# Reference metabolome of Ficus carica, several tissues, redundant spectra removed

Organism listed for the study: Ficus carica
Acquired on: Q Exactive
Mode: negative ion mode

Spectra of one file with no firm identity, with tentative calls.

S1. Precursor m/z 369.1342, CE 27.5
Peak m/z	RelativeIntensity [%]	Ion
67.0188	2.3
131.0505	3.0
133.0295	7.6	C8H5O2-
147.0452	4.8	C9H7O2-
173.0242	15.2
174.0319	5.4
175.0399	100.0	C10H7O3-
176.0433	5.7
218.0213	2.2
Identity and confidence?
Tentative composition C21H21O6-. (p = 0.89)

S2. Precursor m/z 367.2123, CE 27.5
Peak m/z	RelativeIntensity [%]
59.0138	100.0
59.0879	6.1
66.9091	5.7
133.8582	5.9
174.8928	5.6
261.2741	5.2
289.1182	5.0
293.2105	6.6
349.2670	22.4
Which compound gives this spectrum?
Ranked ion formulas (unconfirmed): C20H31O6- (32% of fragment height). Small ions: 59.0138 C2H3O2-.

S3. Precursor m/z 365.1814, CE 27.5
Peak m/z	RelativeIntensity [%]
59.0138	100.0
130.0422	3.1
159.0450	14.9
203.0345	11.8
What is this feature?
Ranked ion formulas (unconfirmed): C16H29O9- (78% of fragment height). If C16H29O9-: fragment formulas: 159.0450 C10H7O2-, 59.0138 C2H3O2-.

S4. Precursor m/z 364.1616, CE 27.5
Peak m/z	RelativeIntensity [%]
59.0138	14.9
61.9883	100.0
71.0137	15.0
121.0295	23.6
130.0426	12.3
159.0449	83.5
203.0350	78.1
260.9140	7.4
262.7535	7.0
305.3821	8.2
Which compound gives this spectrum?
Small ions: 71.0137 C3H3O2-, 59.0138 C2H3O2-.

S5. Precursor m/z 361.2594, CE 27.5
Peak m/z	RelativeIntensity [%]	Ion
59.0139	100.0	C2H3O2-
60.0655	18.1
60.0732	20.1
87.0096	16.3	C3H3O3-
263.2011	54.9
Which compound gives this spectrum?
Tentative composition C19H37O6-. (p = 0.84)

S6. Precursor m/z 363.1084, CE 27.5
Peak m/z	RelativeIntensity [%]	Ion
59.0138	100.0	C2H3O2-
201.0192	40.3
202.0232	2.4
Annotation?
Tentative composition C18H19O8-. (p = 0.83)

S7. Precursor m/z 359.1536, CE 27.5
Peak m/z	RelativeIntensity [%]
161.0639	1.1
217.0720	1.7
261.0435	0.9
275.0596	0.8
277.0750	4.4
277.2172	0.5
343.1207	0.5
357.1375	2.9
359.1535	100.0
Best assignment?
Ranked ion formulas (unconfirmed): C17H27O6S- (64% of fragment height). If right, neutral C17H28O6S, [M-H]-. If C17H27O6S-: peaks explained: 277.0750 C11H17O6S-, 275.0596 C11H15O6S-, 261.0435 C10H13O6S-, 217.0720 C9H13O6-, 161.0639 C7H13O2S-.

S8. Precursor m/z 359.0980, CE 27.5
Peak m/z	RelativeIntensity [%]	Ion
59.0137	10.1	C2H3O2-
69.0345	81.8	C4H5O-
97.0294	16.9	C5H5O2-
99.0088	19.4	C4H3O3-
135.0452	44.8	C8H7O2-
138.0560	100.0
149.0605	11.8	C9H9O2-
179.0349	21.6	C9H7O4-
185.0089	48.6	C7H5O6-
271.0969	9.1
What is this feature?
Tentative composition C15H19O10-. (p = 0.61)

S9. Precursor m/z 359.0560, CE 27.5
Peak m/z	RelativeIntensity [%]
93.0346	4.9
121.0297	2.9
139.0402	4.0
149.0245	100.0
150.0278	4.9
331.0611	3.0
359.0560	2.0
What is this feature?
Ranked ion formulas (unconfirmed): C13H15N2O8S- (89% of fragment height).

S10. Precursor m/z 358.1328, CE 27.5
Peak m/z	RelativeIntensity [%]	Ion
59.0137	19.5	C2H3O2-
61.9882	8.8
71.0135	8.7	C3H3O2-
84.0455	21.6	C4H6NO-
85.0294	13.5	C4H5O2-
120.0124	39.2	C3H6NO2S-
139.1127	17.1	C9H15O-
146.0330	8.5
161.0238	8.3	C9H5O3-
162.0232	100.0	C5H8NO3S-
Best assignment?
Tentative composition C16H24NO6S-. Class: Carboxylic acids and derivatives. (p = 0.74)

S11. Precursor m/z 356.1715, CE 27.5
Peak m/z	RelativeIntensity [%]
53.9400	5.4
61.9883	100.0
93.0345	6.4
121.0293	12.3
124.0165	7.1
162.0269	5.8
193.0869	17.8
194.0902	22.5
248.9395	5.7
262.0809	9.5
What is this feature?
Ranked ion formulas (unconfirmed): C17H26NO7- (59% of fragment height). If C17H26NO7-: assigned ions: 193.0869 C11H13O3-, 121.0293 C7H5O2-, 93.0345 C6H5O-.

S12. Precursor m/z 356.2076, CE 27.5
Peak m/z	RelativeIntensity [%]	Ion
61.9881	100.0
80.9149	45.3
115.0038	52.0	C4H3O4-
121.0297	58.4	C7H5O2-
126.0595	39.6
294.8153	45.0
344.1618	41.6
What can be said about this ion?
Tentative composition C18H30NO6-. (p = 0.81)

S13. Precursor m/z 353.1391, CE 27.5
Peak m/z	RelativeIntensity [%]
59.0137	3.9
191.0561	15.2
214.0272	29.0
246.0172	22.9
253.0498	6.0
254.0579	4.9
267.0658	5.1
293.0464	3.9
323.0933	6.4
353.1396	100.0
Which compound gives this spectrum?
Likely formula C21H22O5 ([M-H]-, ion C21H21O5-).

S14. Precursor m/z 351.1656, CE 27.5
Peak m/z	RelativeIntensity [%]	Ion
59.0138	100.0	C2H3O2-
70.6278	2.3
70.6315	2.1
Annotation?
Composition C15H27O9-; not identified further. (p = 0.96)

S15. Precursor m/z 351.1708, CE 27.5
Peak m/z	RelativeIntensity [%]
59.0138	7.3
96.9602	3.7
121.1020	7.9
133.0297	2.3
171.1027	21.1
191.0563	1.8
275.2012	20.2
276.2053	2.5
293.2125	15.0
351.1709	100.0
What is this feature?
Small ions: 171.1027 C9H15O3-, 121.1020 C9H13-, 59.0138 C2H3O2-.

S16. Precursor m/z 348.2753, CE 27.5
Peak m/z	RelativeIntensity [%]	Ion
59.0138	100.0	C2H3O2-
61.9883	2.7
71.0791	3.2
Which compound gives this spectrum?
Likely formula C18H39NO5 ([M-H]-, ion C18H38NO5-). (p = 0.82).
Possible structures for C18H39NO5 [M-H]- (probability): 0.13 6-(dodecylamino)hexane-1,2,3,4,5-pentol, CCCCCCCCCCCCNCC(O)C(O)C(O)C(O)CO; 0.05 6-[methyl(undecyl)amino]hexane-1,2,3,4,5-pentol, CCCCCCCCCCCN(C)CC(O)C(O)C(O)C(O)CO; 0.82 something else

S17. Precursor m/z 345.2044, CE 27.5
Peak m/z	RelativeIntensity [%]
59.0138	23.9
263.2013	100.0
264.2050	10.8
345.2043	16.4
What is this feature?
Small ions: 59.0138 C2H3O2-.

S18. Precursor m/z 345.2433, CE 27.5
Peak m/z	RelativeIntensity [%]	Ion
61.9883	2.0
119.0503	10.0	C8H7O-
121.0295	10.8	C7H5O2-
133.0659	4.9	C9H9O-
301.2534	100.0	C21H33O- (CO2 lost)
302.2571	13.1
345.2432	79.8	C22H33O3- precursor
Best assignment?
[M-H]- of C22H34O3; a weak lead is Ginkgolic acid, CCCCCCC=CCCCCCCCc1cccc(O)c1C(=O)O or something close to it. Class: Benzene and substituted derivatives. (p = 0.54).
Possible structures for C22H34O3 [M-H]- (probability): 0.54 Ginkgolic acid, CCCCCCC=CCCCCCCCc1cccc(O)c1C(=O)O; 0.46 something else

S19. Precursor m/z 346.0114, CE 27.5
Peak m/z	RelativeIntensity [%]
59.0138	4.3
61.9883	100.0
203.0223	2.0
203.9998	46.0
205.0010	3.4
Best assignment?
Unassigned.

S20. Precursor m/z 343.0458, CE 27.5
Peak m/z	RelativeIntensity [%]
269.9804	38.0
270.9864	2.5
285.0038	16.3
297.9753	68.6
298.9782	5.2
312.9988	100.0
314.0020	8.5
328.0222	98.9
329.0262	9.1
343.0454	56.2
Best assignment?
Tentatively COc1cc2c(=O)oc3c(OC)c(O)cc4c(=O)oc(c1OC)c2c34 (C17H12O8, [M-H]-). Class: Tannins. (p = 0.60).
Possible structures for C17H12O8 [M-H]- (probability): 0.60 COc1cc2c(=O)oc3c(OC)c(O)cc4c(=O)oc(c1OC)c2c34; 0.06 COc1cc2oc(=O)c3c(OC)c(O)cc4oc(=O)c(c1OC)c2c43; 0.05 COc1c(OC)c2oc(=O)c3cc(O)c(O)c4oc(=O)c(c1C)c2c43; 0.03 COc1cc2c(=O)oc3c(OC)c(OC)cc4c(=O)oc(c1O)c2c34; 0.26 something else

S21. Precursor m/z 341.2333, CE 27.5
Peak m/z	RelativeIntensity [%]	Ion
59.0138	9.9	C2H3O2-
71.0138	6.8	C3H3O2-
84.0218	3.2
89.0244	7.7	C3H5O3-
97.0659	11.5	C6H9O-
171.1027	13.9	C9H15O3-
193.1234	15.0	C12H17O2-
225.1494	19.8	C13H21O3-
243.1604	10.5	C13H23O4- (C6H10O lost)
341.2332	100.0	C19H33O5- precursor
What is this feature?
Tentatively the lipid FA 18:2;O3 methyl ester (C19H34O5, [M-H]-). (p = 0.56)

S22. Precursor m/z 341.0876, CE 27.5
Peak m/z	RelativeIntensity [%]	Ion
59.0138	8.5	C2H3O2-
71.0138	6.0	C3H3O2-
89.0245	5.4	C3H5O3-
91.0553	16.6	C7H7-
93.0346	3.1
101.0242	3.4
135.0452	100.0	C8H7O2-
136.0483	4.9
161.0244	5.8	C9H5O3-
179.0350	20.2	C9H7O4-
Identity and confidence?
[M-H]- of C15H18O9; probably Caffeic acid 3-glucoside, O=C(O)C=Cc1ccc(O)c(OC2OC(CO)C(O)C(O)C2O)c1 or a near isomer. Class: Organooxygen compounds. (p = 0.84).
Possible structures for C15H18O9 [M-H]- (probability): 0.10 Glucocaffeic acid, O=C(O)C=Cc1ccc(OC2OC(CO)C(O)C(O)C2O)c(O)c1; 0.10 Caffeic acid hexoside, O=C(C=Cc1ccc(O)c(O)c1)OC1OC(CO)C(O)C(O)C1O; 0.06 Caffeic acid 3-glucoside, O=C(O)C=Cc1ccc(O)c(OC2OC(CO)C(O)C(O)C2O)c1; 0.74 something else

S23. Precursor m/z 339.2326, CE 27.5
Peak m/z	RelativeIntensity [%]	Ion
163.1129	100.0	C11H15O-
164.1160	5.0
339.2326	72.7	C23H31O2- precursor
What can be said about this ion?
Likely 2,2`-Methylenebis(6-tert-butyl-p-cresol), Cc1cc(Cc2cc(C)cc(C(C)(C)C)c2O)c(O)c(C(C)(C)C)c1 (C23H32O2, [M-H]-). Class: Benzene and substituted derivatives. (p = 0.88).
Possible structures for C23H32O2 [M-H]- (probability): 0.88 2,2`-Methylenebis(6-tert-butyl-p-cresol), Cc1cc(Cc2cc(C)cc(C(C)(C)C)c2O)c(O)c(C(C)(C)C)c1; 0.12 something else

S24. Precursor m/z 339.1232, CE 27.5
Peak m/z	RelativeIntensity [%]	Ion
81.0345	18.5	C5H5O-
83.0138	9.0	C4H3O2-
119.0503	4.0	C8H7O-
123.0453	36.9	C7H7O2-
125.0244	13.2	C6H5O3-
159.0817	4.3	C11H11O-
167.0349	88.2	C8H7O4-
185.0971	13.8	C13H13O-
193.0868	12.0	C11H13O3-
339.1235	100.0	C20H19O5- precursor
Best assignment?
Tentative composition C20H19O5-. (p = 0.51)

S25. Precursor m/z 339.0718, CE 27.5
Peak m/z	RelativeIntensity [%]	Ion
59.0138	56.7	C2H3O2- acetate or sugar cross-ring ion
71.0138	52.3	C3H3O2-
115.0036	47.9	C4H3O4-
133.0143	92.7	C4H5O5-
135.0452	32.2	C8H7O2-
149.0243	94.0	C8H5O3-
164.0478	84.6	C9H8O3-•
223.0607	100.0	C11H11O5-
280.0369	36.6
295.0616	40.0
What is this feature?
Likely Sinapoyl malate, COc1cc(C=CC(=O)OC(CC(=O)O)C(=O)O)cc(OC)c1O (C15H16O9, [M-H]-). (p = 0.76).
Possible structures for C15H16O9 [M-H]- (probability): 0.76 Sinapoyl malate, COc1cc(C=CC(=O)OC(CC(=O)O)C(=O)O)cc(OC)c1O; 0.04 COc1cc(C=CC(=O)OC(=O)C(O)CC(=O)O)cc(OC)c1O; 0.20 something else

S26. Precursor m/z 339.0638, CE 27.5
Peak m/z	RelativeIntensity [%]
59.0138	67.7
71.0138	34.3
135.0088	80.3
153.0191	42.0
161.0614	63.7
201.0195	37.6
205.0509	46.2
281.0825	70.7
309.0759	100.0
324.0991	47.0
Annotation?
Small ions: 71.0138 C3H3O2-, 59.0138 C2H3O2-.

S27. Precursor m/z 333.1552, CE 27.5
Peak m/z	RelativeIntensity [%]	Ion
59.0138	100.0	C2H3O2-
71.0138	14.1	C3H3O2-
101.0245	5.7	C4H5O3-
128.0352	15.2
129.0389	6.1
135.0452	35.9	C8H7O2-
179.0350	12.4	C9H7O4-
204.0858	4.7
271.1074	9.3
291.1448	5.3	C13H23O7- (C2H2O lost)
Best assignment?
Likely formula C15H26O8 ([M-H]-, ion C15H25O8-). (p = 0.83)

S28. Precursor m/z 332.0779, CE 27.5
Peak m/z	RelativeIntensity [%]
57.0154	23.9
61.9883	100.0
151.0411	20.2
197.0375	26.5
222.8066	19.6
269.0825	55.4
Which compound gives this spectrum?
Tentative composition C16H14NO7-.

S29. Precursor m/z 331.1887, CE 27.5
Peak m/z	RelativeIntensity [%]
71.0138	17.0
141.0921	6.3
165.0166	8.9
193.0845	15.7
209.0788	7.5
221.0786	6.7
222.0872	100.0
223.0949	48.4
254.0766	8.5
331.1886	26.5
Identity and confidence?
Small ions: 141.0921 C8H13O2-, 71.0138 C3H3O2-.

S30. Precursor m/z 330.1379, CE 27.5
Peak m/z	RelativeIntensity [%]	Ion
59.0137	3.1
84.0455	25.6	C4H6NO-
101.0066	7.7	C4H5OS-
122.0612	5.3	C7H8NO-
131.0534	3.5
137.0971	5.2	C9H13O-
155.1077	9.7	C9H15O2-
162.0230	100.0	C5H8NO3S-
163.0267	3.9
300.1008	3.2
What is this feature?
Likely formula C15H25NO5S ([M-H]-, ion C15H24NO5S-). Class: Carboxylic acids and derivatives. (p = 0.90)

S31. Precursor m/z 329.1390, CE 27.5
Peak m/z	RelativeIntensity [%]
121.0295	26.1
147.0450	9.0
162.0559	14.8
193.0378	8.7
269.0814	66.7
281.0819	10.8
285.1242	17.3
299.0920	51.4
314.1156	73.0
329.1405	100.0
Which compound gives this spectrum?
Likely formula C19H22O5 ([M-H]-, ion C19H21O5-).

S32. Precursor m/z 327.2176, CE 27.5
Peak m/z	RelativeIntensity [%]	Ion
59.0138	3.8	C2H3O2-
111.0815	8.0	C7H11O-
165.0192	4.8
169.1236	4.5	C10H17O2-
171.1027	6.3	C9H15O3-
197.1182	39.5	C11H17O3-
199.1341	6.5	C11H19O3-
211.1335	7.2	C12H19O3-
309.2068	3.1	C18H29O4- (H2O lost)
327.2174	100.0	C18H31O5- precursor
What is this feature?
Likely formula C18H32O5 ([M-H]-, ion C18H31O5-). Class: Fatty Acyls. (p = 0.98)

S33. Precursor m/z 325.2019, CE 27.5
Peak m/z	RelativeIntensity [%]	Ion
57.0345	11.2	C3H5O-
83.0502	14.1	C5H7O-
111.0452	13.3	C6H7O2-
135.0816	14.0	C9H11O-
153.0919	11.2	C9H13O2-
171.1027	51.6	C9H15O3-
209.1183	24.4	C12H17O3-
289.1810	20.8	C18H25O3- (2 H2O lost)
307.1927	11.0	C18H27O4- (H2O lost)
325.2018	100.0	C18H29O5- precursor
Which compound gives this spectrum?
Tentatively the lipid FA 18:3;O3 (C18H30O5, [M-H]-). (p = 0.55)

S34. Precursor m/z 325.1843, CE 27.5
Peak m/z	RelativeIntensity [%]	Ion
79.9569	1.5
119.0505	1.4
170.0043	1.2
183.0121	58.1	C8H7O3S-
184.0181	4.6
197.0281	2.9	C9H9O3S-
216.0098	1.2
325.1843	100.0	C18H29O3S- precursor
Which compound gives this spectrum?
[M-H]- of C18H30O3S; a weak lead is 4-dodecan-6-ylbenzenesulfonic acid, CCCCCCC(CCCCC)c1ccc(S(=O)(=O)O)cc1 or something close to it. Class: Benzene and substituted derivatives. (p = 0.52).
Possible structures for C18H30O3S [M-H]- (probability): 0.30 4-dodecan-3-ylbenzenesulfonic acid, CCCCCCCCCC(CC)c1ccc(S(=O)(=O)O)cc1; 0.09 4-dodecan-2-ylbenzenesulfonic acid, CCCCCCCCCCC(C)c1ccc(S(=O)(=O)O)cc1; 0.03 4-dodecan-6-ylbenzenesulfonic acid, CCCCCCC(CCCCC)c1ccc(S(=O)(=O)O)cc1; 0.03 4-(4,6,8-trimethylnonan-3-yl)benzenesulfonic acid, CCC(c1ccc(S(=O)(=O)O)cc1)C(C)CC(C)CC(C)C; 0.55 something else
